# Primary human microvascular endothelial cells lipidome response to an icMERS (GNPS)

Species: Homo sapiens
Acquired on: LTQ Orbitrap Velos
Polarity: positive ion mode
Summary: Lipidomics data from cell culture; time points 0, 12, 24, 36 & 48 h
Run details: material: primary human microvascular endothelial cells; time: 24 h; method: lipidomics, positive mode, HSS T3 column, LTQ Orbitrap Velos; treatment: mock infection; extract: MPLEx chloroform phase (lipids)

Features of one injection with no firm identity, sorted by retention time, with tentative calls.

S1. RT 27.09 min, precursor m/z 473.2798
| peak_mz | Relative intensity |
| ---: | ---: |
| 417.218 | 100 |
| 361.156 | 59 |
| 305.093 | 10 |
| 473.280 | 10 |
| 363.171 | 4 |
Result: Formula: undetermined. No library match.

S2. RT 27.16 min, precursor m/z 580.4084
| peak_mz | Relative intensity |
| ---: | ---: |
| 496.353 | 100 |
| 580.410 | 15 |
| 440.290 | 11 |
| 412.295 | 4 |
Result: Formula: undetermined. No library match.

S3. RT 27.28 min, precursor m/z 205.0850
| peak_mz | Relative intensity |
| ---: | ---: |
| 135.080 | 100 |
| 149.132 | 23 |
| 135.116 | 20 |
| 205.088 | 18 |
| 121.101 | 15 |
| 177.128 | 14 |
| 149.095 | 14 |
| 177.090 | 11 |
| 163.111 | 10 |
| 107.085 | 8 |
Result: Fragments with one fitting formula: 135.080 C9H11O+, 121.101 C9H13+, 107.085 C8H11+. Formula: undetermined. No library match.

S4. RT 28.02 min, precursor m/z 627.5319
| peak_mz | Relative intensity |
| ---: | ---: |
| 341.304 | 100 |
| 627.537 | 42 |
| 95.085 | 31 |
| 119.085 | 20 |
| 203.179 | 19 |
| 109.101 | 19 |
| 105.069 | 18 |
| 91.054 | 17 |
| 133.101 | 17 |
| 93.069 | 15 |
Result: Fragments with one fitting formula: 133.101 C10H13+, 119.085 C9H11+, 109.101 C8H13+, 105.069 C8H9+, 95.085 C7H11+, 93.069 C7H9+, 91.054 C7H7+. Formula: undetermined. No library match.

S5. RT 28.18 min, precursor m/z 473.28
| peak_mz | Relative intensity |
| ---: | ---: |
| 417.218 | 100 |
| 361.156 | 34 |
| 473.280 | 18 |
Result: Formula: undetermined. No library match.

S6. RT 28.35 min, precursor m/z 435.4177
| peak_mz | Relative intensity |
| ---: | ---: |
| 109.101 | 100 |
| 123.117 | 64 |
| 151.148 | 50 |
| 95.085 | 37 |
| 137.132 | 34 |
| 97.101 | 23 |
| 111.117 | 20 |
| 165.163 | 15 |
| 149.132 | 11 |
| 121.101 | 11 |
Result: Fragments with one fitting formula: 165.163 C12H21+, 151.148 C11H19+, 149.132 C11H17+, 137.132 C10H17+, 123.117 C9H15+, 121.101 C9H13+, 111.117 C8H15+, 109.101 C8H13+, 97.101 C7H13+, 95.085 C7H11+. Formula: undetermined. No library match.

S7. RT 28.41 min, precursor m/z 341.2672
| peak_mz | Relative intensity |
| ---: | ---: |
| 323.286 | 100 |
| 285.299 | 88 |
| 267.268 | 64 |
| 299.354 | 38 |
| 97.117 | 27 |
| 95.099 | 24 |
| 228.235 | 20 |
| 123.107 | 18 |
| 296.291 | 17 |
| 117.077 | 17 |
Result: Formula: undetermined. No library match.

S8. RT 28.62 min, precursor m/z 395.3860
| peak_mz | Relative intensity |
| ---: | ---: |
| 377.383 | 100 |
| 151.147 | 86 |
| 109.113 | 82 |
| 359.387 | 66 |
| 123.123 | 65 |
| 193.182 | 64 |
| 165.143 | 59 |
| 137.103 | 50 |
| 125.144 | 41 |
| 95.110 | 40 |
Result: Fragments with one fitting formula: 151.147 C11H19+. Formula: undetermined. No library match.

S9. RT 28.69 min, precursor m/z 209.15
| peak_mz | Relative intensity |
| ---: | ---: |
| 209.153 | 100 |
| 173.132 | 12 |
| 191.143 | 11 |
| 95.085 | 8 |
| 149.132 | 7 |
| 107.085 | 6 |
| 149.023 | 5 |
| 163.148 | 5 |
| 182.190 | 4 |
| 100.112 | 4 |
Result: Fragments with one fitting formula: 100.112 C6H14N+. Formula: undetermined. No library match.

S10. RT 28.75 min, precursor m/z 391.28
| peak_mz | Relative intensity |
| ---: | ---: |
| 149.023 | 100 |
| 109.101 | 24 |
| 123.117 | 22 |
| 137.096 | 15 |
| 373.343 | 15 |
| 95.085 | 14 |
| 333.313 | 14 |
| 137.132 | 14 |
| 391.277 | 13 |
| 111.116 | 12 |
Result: Fragments with one fitting formula: 137.132 C10H17+, 123.117 C9H15+, 111.116 C8H15+, 109.101 C8H13+, 95.085 C7H11+. Formula: undetermined. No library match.

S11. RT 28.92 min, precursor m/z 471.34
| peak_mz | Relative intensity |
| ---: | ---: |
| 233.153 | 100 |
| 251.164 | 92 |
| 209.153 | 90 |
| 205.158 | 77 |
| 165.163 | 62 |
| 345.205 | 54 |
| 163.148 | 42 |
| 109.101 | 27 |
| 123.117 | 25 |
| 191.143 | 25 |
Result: Fragments with one fitting formula: 165.163 C12H21+, 163.148 C12H19+, 123.117 C9H15+, 109.101 C8H13+. Formula: undetermined. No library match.

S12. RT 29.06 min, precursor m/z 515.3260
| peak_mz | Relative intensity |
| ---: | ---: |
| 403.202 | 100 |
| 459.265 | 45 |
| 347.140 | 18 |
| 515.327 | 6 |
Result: Formula: undetermined. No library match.

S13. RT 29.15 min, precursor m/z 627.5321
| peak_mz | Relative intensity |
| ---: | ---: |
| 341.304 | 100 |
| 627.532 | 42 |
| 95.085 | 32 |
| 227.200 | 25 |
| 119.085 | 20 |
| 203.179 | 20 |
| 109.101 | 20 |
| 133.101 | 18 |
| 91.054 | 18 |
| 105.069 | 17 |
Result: Fragments with one fitting formula: 133.101 C10H13+, 119.085 C9H11+, 109.101 C8H13+, 105.069 C8H9+, 95.085 C7H11+, 91.054 C7H7+. Formula: undetermined. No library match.

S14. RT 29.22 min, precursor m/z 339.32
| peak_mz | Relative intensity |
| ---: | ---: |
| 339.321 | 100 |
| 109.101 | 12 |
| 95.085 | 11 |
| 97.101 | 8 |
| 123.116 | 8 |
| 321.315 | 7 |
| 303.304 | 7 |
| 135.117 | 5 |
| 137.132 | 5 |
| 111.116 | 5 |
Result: Fragments with one fitting formula: 137.132 C10H17+, 135.117 C10H15+, 123.116 C9H15+, 111.116 C8H15+, 109.101 C8H13+, 97.101 C7H13+, 95.085 C7H11+. Formula: undetermined. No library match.

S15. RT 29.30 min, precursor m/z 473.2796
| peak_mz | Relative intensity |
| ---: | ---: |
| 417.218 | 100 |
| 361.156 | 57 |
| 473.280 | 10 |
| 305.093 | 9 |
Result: Formula: undetermined. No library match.

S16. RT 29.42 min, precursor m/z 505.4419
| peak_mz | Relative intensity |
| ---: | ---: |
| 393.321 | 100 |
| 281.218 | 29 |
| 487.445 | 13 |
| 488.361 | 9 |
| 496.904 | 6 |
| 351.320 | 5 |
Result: Formula: undetermined. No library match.

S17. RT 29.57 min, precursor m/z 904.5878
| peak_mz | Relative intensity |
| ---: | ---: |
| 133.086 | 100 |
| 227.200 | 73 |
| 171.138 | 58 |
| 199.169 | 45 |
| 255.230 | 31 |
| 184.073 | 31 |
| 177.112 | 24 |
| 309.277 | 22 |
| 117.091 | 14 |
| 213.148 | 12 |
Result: Fragments with one fitting formula: 171.138 C10H19O2+, 133.086 C6H13O3+, 117.091 C6H13O2+. Formula: undetermined. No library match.

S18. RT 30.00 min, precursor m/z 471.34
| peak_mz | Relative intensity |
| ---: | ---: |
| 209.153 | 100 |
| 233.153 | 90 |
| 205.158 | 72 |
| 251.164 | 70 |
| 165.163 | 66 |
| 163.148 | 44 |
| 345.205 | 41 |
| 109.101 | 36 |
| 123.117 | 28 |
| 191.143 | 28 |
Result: Fragments with one fitting formula: 165.163 C12H21+, 163.148 C12H19+, 123.117 C9H15+, 109.101 C8H13+. Formula: undetermined. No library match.

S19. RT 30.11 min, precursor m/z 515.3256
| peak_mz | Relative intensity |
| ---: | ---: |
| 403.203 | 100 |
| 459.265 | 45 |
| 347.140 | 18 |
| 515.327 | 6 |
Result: Formula: undetermined. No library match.

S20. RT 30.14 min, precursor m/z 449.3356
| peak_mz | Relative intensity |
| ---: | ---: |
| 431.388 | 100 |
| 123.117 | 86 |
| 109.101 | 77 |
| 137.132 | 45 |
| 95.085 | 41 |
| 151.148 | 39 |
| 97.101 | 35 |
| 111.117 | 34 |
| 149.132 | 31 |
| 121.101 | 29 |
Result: Fragments with one fitting formula: 151.148 C11H19+, 149.132 C11H17+, 137.132 C10H17+, 123.117 C9H15+, 121.101 C9H13+, 111.117 C8H15+, 109.101 C8H13+, 97.101 C7H13+, 95.085 C7H11+. Formula: undetermined. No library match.

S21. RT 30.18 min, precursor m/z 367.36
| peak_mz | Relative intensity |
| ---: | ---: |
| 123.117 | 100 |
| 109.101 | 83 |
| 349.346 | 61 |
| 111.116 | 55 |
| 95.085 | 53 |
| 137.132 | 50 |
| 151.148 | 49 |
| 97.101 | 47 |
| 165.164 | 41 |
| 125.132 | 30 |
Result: Fragments with one fitting formula: 165.164 C12H21+, 151.148 C11H19+, 137.132 C10H17+, 125.132 C9H17+, 123.117 C9H15+, 111.116 C8H15+, 109.101 C8H13+, 97.101 C7H13+, 95.085 C7H11+. Formula: undetermined. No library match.

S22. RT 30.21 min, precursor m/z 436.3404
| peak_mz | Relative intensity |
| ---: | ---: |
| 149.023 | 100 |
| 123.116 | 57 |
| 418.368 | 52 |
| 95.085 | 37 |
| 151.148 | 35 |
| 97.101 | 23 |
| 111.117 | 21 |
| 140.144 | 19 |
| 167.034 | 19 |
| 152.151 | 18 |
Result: Fragments with one fitting formula: 151.148 C11H19+, 123.116 C9H15+, 111.117 C8H15+, 97.101 C7H13+, 95.085 C7H11+. Formula: undetermined. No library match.

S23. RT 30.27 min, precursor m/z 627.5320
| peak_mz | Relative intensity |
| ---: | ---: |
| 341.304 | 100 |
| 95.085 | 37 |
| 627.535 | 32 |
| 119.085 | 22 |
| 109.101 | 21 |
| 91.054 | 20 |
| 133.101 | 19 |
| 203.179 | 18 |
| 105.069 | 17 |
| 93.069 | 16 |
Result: Fragments with one fitting formula: 133.101 C10H13+, 119.085 C9H11+, 109.101 C8H13+, 105.069 C8H9+, 95.085 C7H11+, 93.069 C7H9+, 91.054 C7H7+. Formula: undetermined. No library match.

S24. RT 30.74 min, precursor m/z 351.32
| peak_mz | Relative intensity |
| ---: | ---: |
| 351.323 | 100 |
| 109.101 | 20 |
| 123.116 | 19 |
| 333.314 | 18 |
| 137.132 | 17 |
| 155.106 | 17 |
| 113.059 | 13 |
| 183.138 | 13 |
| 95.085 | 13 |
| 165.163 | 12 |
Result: Fragments with one fitting formula: 137.132 C10H17+, 123.116 C9H15+, 109.101 C8H13+, 95.085 C7H11+. Formula: undetermined. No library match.

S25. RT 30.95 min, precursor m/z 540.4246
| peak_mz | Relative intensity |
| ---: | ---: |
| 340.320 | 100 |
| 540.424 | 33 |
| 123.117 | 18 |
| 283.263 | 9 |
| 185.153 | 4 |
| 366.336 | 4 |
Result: Fragments with one fitting formula: 123.117 C9H15+. Formula: undetermined. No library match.

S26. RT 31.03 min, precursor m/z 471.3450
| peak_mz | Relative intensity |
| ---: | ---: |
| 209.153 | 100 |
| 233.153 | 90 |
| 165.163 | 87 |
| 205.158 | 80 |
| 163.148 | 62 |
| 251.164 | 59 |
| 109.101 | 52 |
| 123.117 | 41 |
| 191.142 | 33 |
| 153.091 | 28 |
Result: Fragments with one fitting formula: 165.163 C12H21+, 163.148 C12H19+, 123.117 C9H15+, 109.101 C8H13+. Formula: undetermined. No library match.

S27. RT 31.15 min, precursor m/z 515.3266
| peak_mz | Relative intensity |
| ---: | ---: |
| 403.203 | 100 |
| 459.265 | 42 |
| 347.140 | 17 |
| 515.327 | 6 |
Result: Formula: undetermined. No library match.

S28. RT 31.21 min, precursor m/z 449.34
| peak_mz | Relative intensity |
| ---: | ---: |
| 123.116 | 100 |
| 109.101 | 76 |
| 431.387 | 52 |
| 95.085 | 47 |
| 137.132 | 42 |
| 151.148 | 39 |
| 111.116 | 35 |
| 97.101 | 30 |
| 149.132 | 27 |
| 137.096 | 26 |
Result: Fragments with one fitting formula: 151.148 C11H19+, 149.132 C11H17+, 137.132 C10H17+, 137.096 C9H13O+, 123.116 C9H15+, 111.116 C8H15+, 109.101 C8H13+, 97.101 C7H13+, 95.085 C7H11+. Formula: undetermined. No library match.

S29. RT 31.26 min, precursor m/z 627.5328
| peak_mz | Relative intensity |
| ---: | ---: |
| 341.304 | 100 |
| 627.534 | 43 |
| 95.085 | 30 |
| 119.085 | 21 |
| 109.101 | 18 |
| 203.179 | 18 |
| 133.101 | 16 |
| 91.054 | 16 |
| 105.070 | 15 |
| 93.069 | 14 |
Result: Fragments with one fitting formula: 133.101 C10H13+, 119.085 C9H11+, 109.101 C8H13+, 105.070 C8H9+, 95.085 C7H11+, 93.069 C7H9+, 91.054 C7H7+. Formula: undetermined. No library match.

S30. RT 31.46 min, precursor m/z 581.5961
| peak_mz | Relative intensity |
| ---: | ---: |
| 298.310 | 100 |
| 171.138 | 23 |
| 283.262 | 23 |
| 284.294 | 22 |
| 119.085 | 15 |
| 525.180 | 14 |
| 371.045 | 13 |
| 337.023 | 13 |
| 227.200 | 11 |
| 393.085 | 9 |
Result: Fragments with one fitting formula: 171.138 C10H19O2+, 119.085 C9H11+. Formula: undetermined. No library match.

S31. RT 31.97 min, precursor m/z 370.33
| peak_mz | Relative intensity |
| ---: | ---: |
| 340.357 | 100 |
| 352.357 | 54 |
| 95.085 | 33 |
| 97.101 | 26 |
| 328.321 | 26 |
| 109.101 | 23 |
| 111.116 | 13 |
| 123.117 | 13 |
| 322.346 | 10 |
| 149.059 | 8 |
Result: Fragments with one fitting formula: 123.117 C9H15+, 111.116 C8H15+, 109.101 C8H13+, 97.101 C7H13+, 95.085 C7H11+. Formula: undetermined. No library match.

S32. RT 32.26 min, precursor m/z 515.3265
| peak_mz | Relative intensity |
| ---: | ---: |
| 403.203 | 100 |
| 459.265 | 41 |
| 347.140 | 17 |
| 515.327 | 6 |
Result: Formula: undetermined. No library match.

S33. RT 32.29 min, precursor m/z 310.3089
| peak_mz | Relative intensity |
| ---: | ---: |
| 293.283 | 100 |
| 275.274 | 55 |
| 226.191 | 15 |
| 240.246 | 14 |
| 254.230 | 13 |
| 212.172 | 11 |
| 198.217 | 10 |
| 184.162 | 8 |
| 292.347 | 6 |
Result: Formula: undetermined. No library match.

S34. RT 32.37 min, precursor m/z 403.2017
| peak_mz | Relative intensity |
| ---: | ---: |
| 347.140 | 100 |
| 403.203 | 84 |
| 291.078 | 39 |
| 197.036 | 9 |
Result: Formula: undetermined. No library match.
